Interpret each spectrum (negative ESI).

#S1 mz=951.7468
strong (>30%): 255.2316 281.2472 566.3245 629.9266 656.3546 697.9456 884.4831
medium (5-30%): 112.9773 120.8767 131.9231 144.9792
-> Tentative composition C63H99O6-. It comes off at 9.3 min. Collision energy 35.

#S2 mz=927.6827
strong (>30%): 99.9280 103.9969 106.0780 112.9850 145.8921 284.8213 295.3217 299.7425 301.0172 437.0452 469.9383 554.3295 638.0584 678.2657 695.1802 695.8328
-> Tentative composition C49H97N2NaO10P-. This ion alone may not settle the call. Some main peaks are unassigned, so the spectrum may be mixed. The spectrum may be mixed. It comes off at 9.3 min. Collision energy 35.

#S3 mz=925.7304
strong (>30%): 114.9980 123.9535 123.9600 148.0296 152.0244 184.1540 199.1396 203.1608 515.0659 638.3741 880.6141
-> Tentative composition C61H97O6-. This scan alone may not settle the call. Some main peaks are unassigned, so the spectrum may be mixed. It comes off at 9.3 min. Collision energy 35.

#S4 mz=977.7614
strong (>30%): 281.2471 [C18H33O2-]
medium (5-30%): 102.9425 121.0176 190.2127 202.7981 226.2763 228.9184 289.0244 356.2996 406.3866 577.8489
-> Tentative composition C65H101O6-. It comes off at 9.3 min. Collision energy 35.

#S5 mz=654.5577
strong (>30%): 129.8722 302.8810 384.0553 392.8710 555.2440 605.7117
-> Likely inorganic or metal-containing ion. It comes off at 9.3 min. Collision energy 35.

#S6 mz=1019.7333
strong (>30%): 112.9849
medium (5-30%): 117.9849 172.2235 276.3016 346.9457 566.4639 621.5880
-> Tentative composition C59H103O13-. This ion alone may not settle the call. Some main peaks are unassigned, so the spectrum may be mixed. It comes off at 9.3 min. Collision energy 35.

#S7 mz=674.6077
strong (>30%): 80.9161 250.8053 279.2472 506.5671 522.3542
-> Likely inorganic or metal-containing ion. It comes off at 9.3 min. Collision energy 35.

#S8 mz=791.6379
strong (>30%): 125.0964 [C8H13O-] 187.0963 [C9H15O4-] 281.2470 [C18H33O2-] 283.2627 [C18H35O2-] 525.3776 [C30H53O7-] 527.3936 [C30H55O7-] 655.5493 [C39H75O7-] 745.5980 [C46H81O7- loss of C2H6O] 791.6368 [precursor]
medium (5-30%): 125.0693 243.1224 [C12H19O5-] 355.4066 380.8796 395.7077 595.4370 614.3817 627.5179 [C37H71O7-] 641.0003 745.4008
-> Tentative composition C48H87O8-. It comes off at 9.3 min. Collision energy 35.

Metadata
Species: Homo sapiens
Instrument: Obitrap ID-X Tribrid
Time: 2-10 days (fresh, pre-placement)
Material: tibial bone
Method: HILIC, negative ESI, metabolomics
Clinical group: deceased body donor
Decomposition stage: Fresh
Dataset: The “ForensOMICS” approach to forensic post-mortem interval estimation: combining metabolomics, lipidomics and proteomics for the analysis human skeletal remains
